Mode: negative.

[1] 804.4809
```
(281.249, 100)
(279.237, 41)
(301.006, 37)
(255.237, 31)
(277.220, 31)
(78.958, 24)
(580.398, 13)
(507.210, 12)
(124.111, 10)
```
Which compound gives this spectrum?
Tentative composition C42H72NNaO10P-. Another ion of the same compound would help confirm this. The spectrum may be mixed. It comes off at 519 s. Collision energy 40.

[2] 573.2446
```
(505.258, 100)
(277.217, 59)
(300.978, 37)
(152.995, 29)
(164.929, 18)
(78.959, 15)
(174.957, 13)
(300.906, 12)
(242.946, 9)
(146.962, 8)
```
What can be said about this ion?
Tentative composition C25H43NaO11P-. Another ion of the same compound would help confirm this. It comes off at 519 s. Collision energy 40.

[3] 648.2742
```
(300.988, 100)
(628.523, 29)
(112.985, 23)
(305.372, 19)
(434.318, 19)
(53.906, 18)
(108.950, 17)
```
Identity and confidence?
Candidate ion formulas, none certain: C38H41F3NO3S- 0.09. It comes off at 519 s. Collision energy 40.

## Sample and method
Source: Triticum aestivum
MS platform: Thermo Q Exactive HF-X Orbitrap
Study design: Two high-quality wheat cultivars with different processing quality were compared by untargeted metabolomics of mature grains. The design compares cultivar ZM7698 with ZM22 (the control), with six replicates each, in positive and negative ionisation modes.
Run details: strain: Zhengmai 7698; extract: 80% methanol; material: grain; method: negative polarity, C18; sample source: wheat grains
Dataset: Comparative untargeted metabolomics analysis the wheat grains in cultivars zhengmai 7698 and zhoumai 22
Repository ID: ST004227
